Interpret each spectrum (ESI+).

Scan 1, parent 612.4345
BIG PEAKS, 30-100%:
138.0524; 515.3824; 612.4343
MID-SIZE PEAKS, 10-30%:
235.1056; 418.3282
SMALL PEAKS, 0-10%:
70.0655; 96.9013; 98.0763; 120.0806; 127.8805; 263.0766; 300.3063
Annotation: Fragments with one fitting formula: 120.0806 C8H10N+, 70.0655 C4H8N+. Often a marker: 70.0655 (proline immonium); isomers are possible. No formula scored well. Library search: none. Eluted at 482 s.

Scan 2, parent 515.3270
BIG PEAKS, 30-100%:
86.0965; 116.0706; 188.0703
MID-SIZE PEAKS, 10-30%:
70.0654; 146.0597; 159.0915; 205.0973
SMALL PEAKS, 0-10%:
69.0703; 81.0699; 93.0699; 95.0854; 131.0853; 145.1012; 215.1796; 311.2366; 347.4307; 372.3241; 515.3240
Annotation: C33H43N2O3+; most likely C33H42N2O3 as [M+H]+. No structure assigned. Confidence 0.74. Eluted at 459 s.
Peak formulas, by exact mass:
69.0703 = C5H9+
70.0654 = C4H8N+
81.0699 = C6H9+
86.0965 = C5H12N+
93.0699 = C7H9+
95.0854 = C7H11+
116.0706 = C5H10NO2+
131.0853 = C10H11+
145.1012 = C11H13+
146.0597 = C9H8NO+
159.0915 = C10H11N2+
188.0703 = C11H10NO2+
205.0973 = C11H13N2O2+
215.1796 = C16H23+
311.2366 = C22H31O+
515.3240 = C33H43N2O3+ precursor

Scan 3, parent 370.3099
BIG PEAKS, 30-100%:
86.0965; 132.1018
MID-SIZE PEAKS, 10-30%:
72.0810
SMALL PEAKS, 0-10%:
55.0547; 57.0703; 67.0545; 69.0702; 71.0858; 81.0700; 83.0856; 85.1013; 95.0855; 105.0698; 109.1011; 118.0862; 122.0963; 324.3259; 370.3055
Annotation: Fragments with one fitting formula: 132.1018 C6H14NO2+, 118.0862 C5H12NO2+, 86.0965 C5H12N+, 72.0810 C4H10N+. Often a marker: 86.0965 (leucine or isoleucine immonium); isomers are possible. No formula scored well. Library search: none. Eluted at 492 s.

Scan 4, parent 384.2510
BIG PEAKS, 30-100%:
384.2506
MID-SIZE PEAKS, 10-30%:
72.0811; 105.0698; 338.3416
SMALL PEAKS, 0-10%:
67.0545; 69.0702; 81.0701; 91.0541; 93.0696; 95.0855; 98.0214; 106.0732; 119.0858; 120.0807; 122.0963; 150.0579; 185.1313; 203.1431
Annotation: Fragments with one fitting formula: 122.0963 C8H12N+, 120.0807 C8H10N+, 119.0858 C9H11+, 105.0698 C8H9+, 95.0855 C7H11+, 93.0696 C7H9+, 91.0541 C7H7+, 81.0701 C6H9+, 72.0811 C4H10N+, 69.0702 C5H9+, 67.0545 C5H7+. Often a marker: 120.0807 (phenylalanine immonium); isomers are possible. No formula scored well. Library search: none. Eluted at 425 s.

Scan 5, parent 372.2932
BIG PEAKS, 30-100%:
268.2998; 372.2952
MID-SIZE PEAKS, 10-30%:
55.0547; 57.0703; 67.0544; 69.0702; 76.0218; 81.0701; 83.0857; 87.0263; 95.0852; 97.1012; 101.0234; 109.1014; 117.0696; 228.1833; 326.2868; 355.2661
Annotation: C21H42NO2S+; most likely C21H41NO2S as [M+H]+. No structure assigned. Class: Carboxylic acids and derivatives. A better scan would help confirm this. Confidence 0.85. Eluted at 482 s.
Ranked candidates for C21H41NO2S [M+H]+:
CCCCCCCCCCCCCCCCCC1NC(C(=O)O)CS1 (in silico), p=0.16
none of these, p=0.84
Peak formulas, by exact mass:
55.0547 = C4H7+
57.0703 = C4H9+
67.0544 = C5H7+
69.0702 = C5H9+
76.0218 = C2H6NS+
81.0701 = C6H9+
83.0857 = C6H11+
87.0263 = C4H7S+
95.0852 = C7H11+
97.1012 = C7H13+
109.1014 = C8H13+
117.0696 = C9H9+
268.2998 = C18H38N+ (loss of C3H4O2S)
326.2868 = C20H40NS+ (loss of CH2O2)
355.2661 = C21H39O2S+ (loss of NH3)
372.2952 = C21H42NO2S+ precursor

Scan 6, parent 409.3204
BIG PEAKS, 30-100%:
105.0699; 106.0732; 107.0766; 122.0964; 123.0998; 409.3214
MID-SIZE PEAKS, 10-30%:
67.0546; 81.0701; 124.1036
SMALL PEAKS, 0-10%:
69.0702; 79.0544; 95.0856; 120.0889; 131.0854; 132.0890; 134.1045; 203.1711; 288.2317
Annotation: Fragments with one fitting formula: 131.0854 C10H11+, 122.0964 C8H12N+, 105.0699 C8H9+, 95.0856 C7H11+, 81.0701 C6H9+, 79.0544 C6H7+, 69.0702 C5H9+, 67.0546 C5H7+. No formula scored well. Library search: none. Eluted at 485 s.

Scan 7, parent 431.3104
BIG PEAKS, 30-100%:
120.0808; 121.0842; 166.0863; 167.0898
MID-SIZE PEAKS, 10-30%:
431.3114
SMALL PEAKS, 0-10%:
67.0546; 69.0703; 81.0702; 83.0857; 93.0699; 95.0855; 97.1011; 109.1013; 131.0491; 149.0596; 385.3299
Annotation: Fragments with one fitting formula: 166.0863 C9H12NO2+, 120.0808 C8H10N+. Often a marker: 120.0808 (phenylalanine immonium); isomers are possible. No formula scored well. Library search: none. Eluted at 499 s.

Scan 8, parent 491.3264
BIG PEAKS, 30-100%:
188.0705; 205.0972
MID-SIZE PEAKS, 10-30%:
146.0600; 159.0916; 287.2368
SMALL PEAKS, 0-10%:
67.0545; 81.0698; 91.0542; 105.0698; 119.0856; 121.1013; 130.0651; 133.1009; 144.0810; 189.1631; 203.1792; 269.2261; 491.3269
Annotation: Tentatively the lipid FA 20:4 amide of tryptophan (C31H42N2O3, [M+H]+). Confidence 0.54. Eluted at 461 s.
Peak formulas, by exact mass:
81.0698 = C6H9+
105.0698 = C8H9+
119.0856 = C9H11+
130.0651 = C9H8N+
133.1009 = C10H13+
144.0810 = C10H10N+
146.0600 = C9H8NO+
159.0916 = C10H11N2+
188.0705 = C11H10NO2+
189.1631 = C14H21+
203.1792 = C15H23+
205.0972 = C11H13N2O2+
269.2261 = C20H29+
287.2368 = C20H31O+
491.3269 = C31H43N2O3+ precursor

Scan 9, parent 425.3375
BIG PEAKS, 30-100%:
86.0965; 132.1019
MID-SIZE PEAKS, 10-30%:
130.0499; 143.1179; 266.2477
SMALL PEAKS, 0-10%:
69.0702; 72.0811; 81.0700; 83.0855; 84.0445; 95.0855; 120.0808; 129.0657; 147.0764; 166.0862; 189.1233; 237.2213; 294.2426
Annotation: C24H45N2O4+; most likely C24H44N2O4 as [M+H]+. No structure assigned. Class: Carboxylic acids and derivatives. Confidence 0.90. Eluted at 432 s.
Peak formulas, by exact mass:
69.0702 = C5H9+
72.0811 = C4H10N+
81.0700 = C6H9+
84.0445 = C4H6NO+
86.0965 = C5H12N+
95.0855 = C7H11+
120.0808 = C8H10N+
129.0657 = C5H9N2O2+
130.0499 = C5H8NO3+
132.1019 = C6H14NO2+
143.1179 = C7H15N2O+
147.0764 = C5H11N2O3+
166.0862 = C9H12NO2+
189.1233 = C8H17N2O3+
237.2213 = C16H29O+ (loss of C8H16N2O3)
266.2477 = C17H32NO+ (loss of C7H13NO3)
294.2426 = C18H32NO2+ (loss of C6H13NO2)

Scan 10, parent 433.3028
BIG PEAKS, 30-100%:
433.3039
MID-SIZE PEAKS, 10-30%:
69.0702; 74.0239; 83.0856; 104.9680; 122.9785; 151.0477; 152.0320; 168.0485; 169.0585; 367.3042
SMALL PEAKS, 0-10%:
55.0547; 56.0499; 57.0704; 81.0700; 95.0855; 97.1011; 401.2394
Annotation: Fragments with one fitting formula: 97.1011 C7H13+, 95.0855 C7H11+, 83.0856 C6H11+, 81.0700 C6H9+, 74.0239 C2H4NO2+, 69.0702 C5H9+, 57.0704 C4H9+, 56.0499 C3H6N+, 55.0547 C4H7+. No formula scored well. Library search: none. Eluted at 415 s.

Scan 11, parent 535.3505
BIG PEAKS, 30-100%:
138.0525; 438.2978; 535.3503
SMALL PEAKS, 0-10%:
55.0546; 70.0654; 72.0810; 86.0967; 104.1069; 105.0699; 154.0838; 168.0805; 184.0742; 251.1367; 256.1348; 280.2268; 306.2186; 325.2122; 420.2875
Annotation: Ion formula probably C31H48N2NaO4+. Confidence 0.76. Eluted at 447 s.
Peak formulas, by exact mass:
86.0967 = C5H12N+
104.1069 = C5H14NO+
138.0525 = C5H9NNaO2+
438.2978 = C26H41NNaO3+ (loss of C5H7NO)
535.3503 = C31H48N2NaO4+ precursor

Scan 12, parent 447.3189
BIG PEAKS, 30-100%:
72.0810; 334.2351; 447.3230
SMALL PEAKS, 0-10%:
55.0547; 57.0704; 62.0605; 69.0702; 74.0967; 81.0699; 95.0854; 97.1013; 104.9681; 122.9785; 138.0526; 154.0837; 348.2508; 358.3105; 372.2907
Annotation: Fragments with one fitting formula: 97.1013 C7H13+, 95.0854 C7H11+, 81.0699 C6H9+, 74.0967 C4H12N+, 72.0810 C4H10N+, 69.0702 C5H9+, 62.0605 C2H8NO+, 57.0704 C4H9+, 55.0547 C4H7+. No formula scored well. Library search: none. Eluted at 431 s.

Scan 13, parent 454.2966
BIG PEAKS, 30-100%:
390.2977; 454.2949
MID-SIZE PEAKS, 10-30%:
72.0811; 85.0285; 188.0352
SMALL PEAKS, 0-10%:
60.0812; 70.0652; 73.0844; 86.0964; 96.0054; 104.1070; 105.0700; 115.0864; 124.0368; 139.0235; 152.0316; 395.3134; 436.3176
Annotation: C23H45NNaO4S+; most likely C23H45NO4S as [M+Na]+. No structure assigned. Class: Carboxylic acids and derivatives. Another ion of the same compound would help confirm this. Confidence 0.87. Eluted at 449 s.
Peak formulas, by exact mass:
60.0812 = C3H10N+
70.0652 = C4H8N+
72.0811 = C4H10N+
85.0285 = C4H5O2+
86.0964 = C5H12N+
96.0054 = C2H3NNaO2+
104.1070 = C5H14NO+
105.0700 = C8H9+
124.0368 = C4H7NNaO2+
152.0316 = C5H7NNaO3+
188.0352 = C5H11NNaO3S+
390.2977 = C22H41NNaO3+ (loss of CH4OS)
395.3134 = C22H44NaO4+ (loss of CHNS)
454.2949 = C23H45NNaO4S+ precursor

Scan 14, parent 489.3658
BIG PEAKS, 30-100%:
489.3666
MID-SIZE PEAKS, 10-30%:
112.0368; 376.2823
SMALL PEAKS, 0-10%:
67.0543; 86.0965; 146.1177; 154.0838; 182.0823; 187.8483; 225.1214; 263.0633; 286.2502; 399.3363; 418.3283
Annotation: Ion formula probably C27H50N2NaO4+. Class: Carboxylic acids and derivatives. Another ion of the same compound would help confirm this. Confidence 0.86. Eluted at 479 s.
Peak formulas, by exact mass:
86.0965 = C5H12N+
112.0368 = C3H7NNaO2+
146.1177 = C7H16NO2+
154.0838 = C6H13NNaO2+
225.1214 = C9H18N2NaO3+
286.2502 = C18H33NNa+
376.2823 = C21H39NNaO3+ (loss of C6H11NO)
399.3363 = C26H43N2O+ (loss of CH7NaO3)
418.3283 = C24H45NNaO3+ (loss of C3H5NO)
489.3666 = C27H50N2NaO4+ precursor

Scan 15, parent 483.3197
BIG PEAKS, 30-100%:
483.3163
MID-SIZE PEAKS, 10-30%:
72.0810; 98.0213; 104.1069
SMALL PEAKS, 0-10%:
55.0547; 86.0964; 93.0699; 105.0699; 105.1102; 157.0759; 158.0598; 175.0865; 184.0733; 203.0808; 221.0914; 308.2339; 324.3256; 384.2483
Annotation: Fragments with one fitting formula: 157.0759 C10H9N2+, 105.0699 C8H9+, 104.1069 C5H14NO+, 93.0699 C7H9+, 86.0964 C5H12N+, 72.0810 C4H10N+, 55.0547 C4H7+. Often a marker: 104.1069 (choline); isomers are possible. No formula scored well. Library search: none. Eluted at 435 s.

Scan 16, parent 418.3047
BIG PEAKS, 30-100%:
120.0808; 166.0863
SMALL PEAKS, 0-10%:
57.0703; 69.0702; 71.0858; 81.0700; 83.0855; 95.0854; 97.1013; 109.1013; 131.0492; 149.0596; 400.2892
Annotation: Fragments with one fitting formula: 166.0863 C9H12NO2+, 120.0808 C8H10N+. Often a marker: 120.0808 (phenylalanine immonium); isomers are possible. No formula scored well. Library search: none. Eluted at 504 s.

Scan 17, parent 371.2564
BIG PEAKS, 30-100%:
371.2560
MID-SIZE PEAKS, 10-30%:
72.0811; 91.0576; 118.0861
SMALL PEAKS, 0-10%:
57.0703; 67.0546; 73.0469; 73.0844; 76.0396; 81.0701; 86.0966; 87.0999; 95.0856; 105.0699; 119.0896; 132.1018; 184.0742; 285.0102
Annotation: Fragments with one fitting formula: 132.1018 C6H14NO2+, 118.0861 C5H12NO2+, 105.0699 C8H9+, 95.0856 C7H11+, 86.0966 C5H12N+, 81.0701 C6H9+, 76.0396 C2H6NO2+, 72.0811 C4H10N+, 67.0546 C5H7+, 57.0703 C4H9+. No formula scored well. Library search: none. Eluted at 496 s.

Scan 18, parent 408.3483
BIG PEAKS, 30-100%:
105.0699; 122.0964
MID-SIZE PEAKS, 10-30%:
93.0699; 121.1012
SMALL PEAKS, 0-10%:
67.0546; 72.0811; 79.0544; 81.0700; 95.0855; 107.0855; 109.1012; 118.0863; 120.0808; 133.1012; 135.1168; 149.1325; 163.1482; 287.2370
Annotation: Fragments with one fitting formula: 163.1482 C12H19+, 149.1325 C11H17+, 135.1168 C10H15+, 133.1012 C10H13+, 122.0964 C8H12N+, 121.1012 C9H13+, 120.0808 C8H10N+, 118.0863 C5H12NO2+, 109.1012 C8H13+, 107.0855 C8H11+, 105.0699 C8H9+, 95.0855 C7H11+, 93.0699 C7H9+, 81.0700 C6H9+, 72.0811 C4H10N+, 67.0546 C5H7+. Tentative formulas, best first: C25H46NO3+ (97% of fragment height). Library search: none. Eluted at 498 s.

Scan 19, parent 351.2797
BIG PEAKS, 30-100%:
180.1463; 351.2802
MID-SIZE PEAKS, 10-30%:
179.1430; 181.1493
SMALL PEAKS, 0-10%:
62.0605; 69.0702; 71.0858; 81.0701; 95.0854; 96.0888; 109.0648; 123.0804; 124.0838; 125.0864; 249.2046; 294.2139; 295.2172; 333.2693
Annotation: Neutral losses: H2O to 333.2693, C4H8 to 295.2172. Fragments with one fitting formula: 123.0804 C8H11O+, 109.0648 C7H9O+, 95.0854 C7H11+, 81.0701 C6H9+, 71.0858 C5H11+, 69.0702 C5H9+, 62.0605 C2H8NO+. No formula scored well. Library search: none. Eluted at 422 s.

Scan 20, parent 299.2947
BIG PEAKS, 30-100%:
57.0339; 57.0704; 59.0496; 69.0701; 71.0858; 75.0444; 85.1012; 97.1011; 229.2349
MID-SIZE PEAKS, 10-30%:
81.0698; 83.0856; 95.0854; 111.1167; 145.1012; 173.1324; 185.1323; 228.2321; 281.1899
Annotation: C19H39O2+; most likely C19H38O2 as [M+H]+. No structure assigned. Class: Fatty Acyls. Confidence 0.87. Eluted at 495 s.
Peak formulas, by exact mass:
57.0339 = C3H5O+
57.0704 = C4H9+
59.0496 = C3H7O+
69.0701 = C5H9+
71.0858 = C5H11+
75.0444 = C3H7O2+
81.0698 = C6H9+
83.0856 = C6H11+
85.1012 = C6H13+
95.0854 = C7H11+
97.1011 = C7H13+
111.1167 = C8H15+ (loss of C11H24O2)

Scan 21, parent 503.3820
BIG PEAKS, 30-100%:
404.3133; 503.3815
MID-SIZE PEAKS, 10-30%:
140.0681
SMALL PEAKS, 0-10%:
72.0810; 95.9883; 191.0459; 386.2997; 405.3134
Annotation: Ion formula probably C28H52N2NaO4+. Confidence 0.75. Eluted at 487 s.
Peak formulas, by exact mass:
72.0810 = C4H10N+
140.0681 = C5H11NNaO2+
404.3133 = C23H43NNaO3+ (loss of C5H9NO)
503.3815 = C28H52N2NaO4+ precursor

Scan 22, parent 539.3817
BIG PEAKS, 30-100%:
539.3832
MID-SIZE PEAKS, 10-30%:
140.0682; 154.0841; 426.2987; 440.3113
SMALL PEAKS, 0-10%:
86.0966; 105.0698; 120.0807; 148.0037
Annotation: Ion formula probably C31H52N2NaO4+. Confidence 0.50. Eluted at 474 s.
Peak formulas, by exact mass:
86.0966 = C5H12N+
105.0698 = C8H9+
120.0807 = C8H10N+
140.0682 = C5H11NNaO2+
154.0841 = C6H13NNaO2+
426.2987 = C25H41NNaO3+ (loss of C6H11NO)
539.3832 = C31H52N2NaO4+ precursor

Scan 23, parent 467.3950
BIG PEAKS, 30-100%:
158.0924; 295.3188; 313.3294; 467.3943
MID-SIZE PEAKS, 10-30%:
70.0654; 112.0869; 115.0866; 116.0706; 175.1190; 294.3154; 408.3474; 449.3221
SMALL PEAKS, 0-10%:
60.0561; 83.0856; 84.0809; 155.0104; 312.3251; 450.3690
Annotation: C26H51N4O3+; most likely C26H50N4O3 as [M+H]+. No structure assigned. Class: Carboxylic acids and derivatives. Confidence 0.78. Eluted at 423 s.
Peak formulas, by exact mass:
70.0654 = C4H8N+
83.0856 = C6H11+
84.0809 = C5H10N+
112.0869 = C5H10N3+
115.0866 = C5H11N2O+
116.0706 = C5H10NO2+
158.0924 = C6H12N3O2+
175.1190 = C6H15N4O2+
294.3154 = C20H40N+ (loss of C6H11N3O3)
408.3474 = C25H46NO3+ (loss of CH5N3)
450.3690 = C26H48N3O3+ (loss of NH3)
467.3943 = C26H51N4O3+ precursor

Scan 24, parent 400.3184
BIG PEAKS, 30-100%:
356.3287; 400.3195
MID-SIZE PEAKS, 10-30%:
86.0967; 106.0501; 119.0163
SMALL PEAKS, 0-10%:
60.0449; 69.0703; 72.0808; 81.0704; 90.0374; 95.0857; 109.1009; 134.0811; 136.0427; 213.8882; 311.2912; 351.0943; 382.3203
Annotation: Tentatively the lipid NAE 22:3 (C24H43NO2, [M+Na]+). Another ion of the same compound would help confirm this. Confidence 0.78. Eluted at 478 s.
Peak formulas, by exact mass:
60.0449 = C2H6NO+
69.0703 = C5H9+
86.0967 = C5H12N+
95.0857 = C7H11+
356.3287 = C23H43NNa+ (loss of CO2)
400.3195 = C24H43NNaO2+ precursor

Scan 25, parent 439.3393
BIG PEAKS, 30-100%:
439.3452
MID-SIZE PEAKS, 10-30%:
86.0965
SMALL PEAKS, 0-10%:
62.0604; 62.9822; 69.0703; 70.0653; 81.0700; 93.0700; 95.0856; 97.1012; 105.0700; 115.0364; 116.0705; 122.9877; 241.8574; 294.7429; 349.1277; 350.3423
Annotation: Fragments with one fitting formula: 116.0705 C5H10NO2+, 105.0700 C8H9+, 97.1012 C7H13+, 95.0856 C7H11+, 86.0965 C5H12N+, 81.0700 C6H9+, 70.0653 C4H8N+, 69.0703 C5H9+, 62.0604 C2H8NO+. Often a marker: 86.0965 (leucine or isoleucine immonium); isomers are possible. No formula scored well. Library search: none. Eluted at 475 s.

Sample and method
Source given for the study: environmental samples
Acquired on: Q Exactive
Method: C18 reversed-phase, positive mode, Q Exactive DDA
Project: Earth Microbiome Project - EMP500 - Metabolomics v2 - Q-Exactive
